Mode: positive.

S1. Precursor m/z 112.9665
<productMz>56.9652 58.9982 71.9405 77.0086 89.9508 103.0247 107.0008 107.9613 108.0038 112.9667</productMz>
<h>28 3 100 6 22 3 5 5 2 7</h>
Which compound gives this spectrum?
Reads as inorganic or metal-containing ion. Eluted at 0.3 min.

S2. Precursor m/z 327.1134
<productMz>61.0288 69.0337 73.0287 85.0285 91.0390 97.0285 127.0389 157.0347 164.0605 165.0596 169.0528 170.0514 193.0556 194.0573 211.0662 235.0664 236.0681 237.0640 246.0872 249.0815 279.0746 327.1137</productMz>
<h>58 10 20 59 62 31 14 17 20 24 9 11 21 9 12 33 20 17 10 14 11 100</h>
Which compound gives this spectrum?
Mass differences fit C6H10O5 to 165.0596. Small ions: 127.0389 C6H7O3+, 97.0285 C5H5O2+, 91.0390 C3H7O3+, 85.0285 C4H5O2+, 73.0287 C3H5O2+, 69.0337 C4H5O+, 61.0288 C2H5O2+. Eluted at 0.3 min.

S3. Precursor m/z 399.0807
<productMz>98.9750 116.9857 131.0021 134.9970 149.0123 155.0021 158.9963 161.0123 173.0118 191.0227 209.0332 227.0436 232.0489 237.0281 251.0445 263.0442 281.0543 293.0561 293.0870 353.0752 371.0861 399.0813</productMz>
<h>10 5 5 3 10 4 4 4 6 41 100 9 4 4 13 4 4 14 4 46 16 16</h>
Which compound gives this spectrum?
Reads as metal adduct ion. Eluted at 0.4 min.

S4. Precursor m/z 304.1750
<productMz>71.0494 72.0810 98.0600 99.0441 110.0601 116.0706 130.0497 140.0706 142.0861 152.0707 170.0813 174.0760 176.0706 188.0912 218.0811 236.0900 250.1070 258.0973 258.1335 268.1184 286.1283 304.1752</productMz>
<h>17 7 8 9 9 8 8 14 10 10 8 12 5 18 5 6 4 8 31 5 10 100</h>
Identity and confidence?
Mass differences fit C2H6O to 258.1335. Formula candidates: C14H26NO6+ 0.53. Assuming C14H26NO6+: fragment formulas: 258.1335 C12H20NO5+, 188.0912 C8H14NO4+, 174.0760 C7H12NO4+, 170.0813 C8H12NO3+, 152.0707 C8H10NO2+, 99.0441 C5H7O2+, 71.0494 C4H7O+. Eluted at 0.4 min.

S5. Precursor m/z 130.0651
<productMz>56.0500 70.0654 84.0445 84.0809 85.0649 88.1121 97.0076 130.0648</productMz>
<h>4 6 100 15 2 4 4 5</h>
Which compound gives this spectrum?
The ion is C9H8N+. Another ion of the same compound would help confirm this. Some main peaks are unassigned, so the spectrum may be mixed. Eluted at 0.4 min.

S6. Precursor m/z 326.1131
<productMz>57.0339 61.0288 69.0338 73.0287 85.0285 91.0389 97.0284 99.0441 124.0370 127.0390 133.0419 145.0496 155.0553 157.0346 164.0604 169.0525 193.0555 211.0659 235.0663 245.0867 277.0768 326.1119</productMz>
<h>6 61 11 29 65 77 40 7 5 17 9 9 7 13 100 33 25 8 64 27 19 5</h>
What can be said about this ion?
Mass differences fit C6H10O5 to 164.0604. Small ions: 145.0496 C6H9O4+, 127.0390 C6H7O3+, 99.0441 C5H7O2+, 97.0284 C5H5O2+, 91.0389 C3H7O3+, 85.0285 C4H5O2+, 73.0287 C3H5O2+, 69.0338 C4H5O+, 61.0288 C2H5O2+, 57.0339 C3H5O+. Eluted at 0.3 min.

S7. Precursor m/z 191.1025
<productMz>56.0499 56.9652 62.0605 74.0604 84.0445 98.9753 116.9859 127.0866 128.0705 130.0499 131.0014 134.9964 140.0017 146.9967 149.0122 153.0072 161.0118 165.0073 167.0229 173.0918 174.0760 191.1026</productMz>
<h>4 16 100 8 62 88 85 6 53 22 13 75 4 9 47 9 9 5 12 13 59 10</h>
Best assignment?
Likely formula C7H14N2O4 ([M+H]+, ion C7H15N2O4+). Some main peaks are unassigned, so the spectrum may be mixed. Eluted at 0.4 min.

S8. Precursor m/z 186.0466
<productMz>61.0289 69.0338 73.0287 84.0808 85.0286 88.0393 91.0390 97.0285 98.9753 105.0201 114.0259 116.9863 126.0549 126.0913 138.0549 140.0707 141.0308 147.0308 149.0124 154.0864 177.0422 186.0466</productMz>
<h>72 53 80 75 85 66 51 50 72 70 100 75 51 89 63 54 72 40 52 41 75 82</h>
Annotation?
Small ions: 140.0707 C7H10NO2+, 138.0549 C7H8NO2+, 126.0549 C6H8NO2+, 91.0390 C3H7O3+, 88.0393 C3H6NO2+. Eluted at 0.3 min.

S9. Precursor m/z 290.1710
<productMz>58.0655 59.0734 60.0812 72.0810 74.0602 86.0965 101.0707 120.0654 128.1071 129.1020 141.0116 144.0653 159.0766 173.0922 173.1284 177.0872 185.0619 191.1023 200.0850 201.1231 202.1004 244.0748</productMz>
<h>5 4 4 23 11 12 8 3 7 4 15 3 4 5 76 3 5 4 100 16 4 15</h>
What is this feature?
Likely formula C12H23N3O5 ([M+H]+, ion C12H24N3O5+). Eluted at 0.5 min.
Fragment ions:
  m/z 58.0655 C3H8N+
  m/z 60.0812 C3H10N+
  m/z 72.0810 C4H10N+
  m/z 74.0602 C3H8NO+
  m/z 86.0965 C5H12N+
  m/z 101.0707 C4H9N2O+
  m/z 128.1071 C7H14NO+
  m/z 129.1020 C6H13N2O+
  m/z 173.0922 C7H13N2O3+
  m/z 173.1284 C8H17N2O2+
  m/z 201.1231 C9H17N2O3+ (C3H7NO2 lost)

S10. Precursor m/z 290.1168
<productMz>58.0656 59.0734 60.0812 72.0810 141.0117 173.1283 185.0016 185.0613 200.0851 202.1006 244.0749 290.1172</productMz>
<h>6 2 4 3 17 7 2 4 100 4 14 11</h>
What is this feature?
Best ion formula, uncertain: C11H20N3O4S+. Another ion of the same compound would help confirm this. Eluted at 0.4 min.
Fragment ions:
  m/z 58.0656 C3H8N+
  m/z 141.0117 C5H5N2OS+
  m/z 173.1283 C8H17N2O2+
  m/z 200.0851 C8H14N3OS+ (C3H6O3 lost)
  m/z 202.1006 C8H16N3OS+ (C3H4O3 lost)
  m/z 244.0749 C9H14N3O3S+ (C2H6O lost)
  m/z 290.1172 precursor

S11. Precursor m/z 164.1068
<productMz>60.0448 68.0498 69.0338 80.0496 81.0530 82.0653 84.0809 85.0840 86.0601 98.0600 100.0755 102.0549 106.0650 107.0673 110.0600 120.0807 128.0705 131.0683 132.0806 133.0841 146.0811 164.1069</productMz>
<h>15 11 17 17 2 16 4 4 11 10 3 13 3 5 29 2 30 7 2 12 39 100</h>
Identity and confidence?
The ion is C10H14NO+. This scan alone may not settle the call. Eluted at 0.5 min.
Fragment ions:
  m/z 60.0448 C2H6NO+
  m/z 68.0498 C4H6N+ (C6H8O lost)
  m/z 69.0338 C4H5O+ (C6H9N lost)
  m/z 80.0496 C5H6N+ (C5H8O lost)
  m/z 82.0653 C5H8N+ (C5H6O lost)
  m/z 84.0809 C5H10N+ (C5H4O lost)
  m/z 86.0601 C4H8NO+ (C6H6 lost)
  m/z 98.0600 C5H8NO+ (C5H6 lost)
  m/z 100.0755 C5H10NO+ (C5H4 lost)
  m/z 106.0650 C7H8N+ (C3H6O lost)
  m/z 110.0600 C6H8NO+ (C4H6 lost)
  m/z 120.0807 C8H10N+ (C2H4O lost)
  m/z 132.0806 C9H10N+ (CH4O lost)
  m/z 164.1069 precursor

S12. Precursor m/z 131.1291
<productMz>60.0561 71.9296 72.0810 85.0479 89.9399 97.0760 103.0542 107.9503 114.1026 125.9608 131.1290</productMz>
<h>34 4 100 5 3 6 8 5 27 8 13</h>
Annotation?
Likely Agmatine, N=C(N)NCCCCN (C5H14N4, [M+H]+). Likely class: Organonitrogen compounds. This scan alone may not settle the call. Eluted at 0.5 min.
Candidates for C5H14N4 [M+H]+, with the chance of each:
  Agmatine, N=C(N)NCCCCN (0.71)
  2-(3-aminobutyl)guanidine, CC(N)CCN=C(N)N (0.03)
  none of these (0.26)
Fragment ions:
  m/z 72.0810 C4H10N+ (piece *CCCCN)
  m/z 114.1026 C5H12N3+ (NH3 lost)
  m/z 131.1290 precursor

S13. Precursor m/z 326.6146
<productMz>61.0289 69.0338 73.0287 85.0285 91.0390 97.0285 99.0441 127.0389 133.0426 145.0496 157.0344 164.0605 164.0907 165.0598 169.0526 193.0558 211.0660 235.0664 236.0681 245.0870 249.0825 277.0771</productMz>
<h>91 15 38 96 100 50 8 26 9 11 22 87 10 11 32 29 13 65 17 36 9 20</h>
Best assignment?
Small ions: 99.0441 C5H7O2+, 97.0285 C5H5O2+, 91.0390 C3H7O3+, 85.0285 C4H5O2+, 73.0287 C3H5O2+, 69.0338 C4H5O+, 61.0289 C2H5O2+. Eluted at 0.3 min.

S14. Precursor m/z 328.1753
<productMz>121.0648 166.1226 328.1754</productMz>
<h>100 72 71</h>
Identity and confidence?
Likely CN(C)CCc1ccc(OC2OC(CO)C(O)C(O)C2O)cc1 or a close isomer (C16H25NO6, [M+H]+). Likely class: Organooxygen compounds. Eluted at 0.4 min.
Candidates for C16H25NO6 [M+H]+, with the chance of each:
  CN(C)CCc1ccc(OC2OC(CO)C(O)C(O)C2O)cc1 (0.72)
  none of these (0.28)
Fragment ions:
  m/z 121.0648 C8H9O+
  m/z 166.1226 C10H16NO+
  m/z 328.1754 precursor

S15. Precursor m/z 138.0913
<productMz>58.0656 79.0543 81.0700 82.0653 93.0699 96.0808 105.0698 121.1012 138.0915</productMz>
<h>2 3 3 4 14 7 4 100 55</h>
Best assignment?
The ion is C8H12NO+. Eluted at 0.5 min.

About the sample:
Source given for the study: environmental samples
MS platform: Q Exactive
Preparation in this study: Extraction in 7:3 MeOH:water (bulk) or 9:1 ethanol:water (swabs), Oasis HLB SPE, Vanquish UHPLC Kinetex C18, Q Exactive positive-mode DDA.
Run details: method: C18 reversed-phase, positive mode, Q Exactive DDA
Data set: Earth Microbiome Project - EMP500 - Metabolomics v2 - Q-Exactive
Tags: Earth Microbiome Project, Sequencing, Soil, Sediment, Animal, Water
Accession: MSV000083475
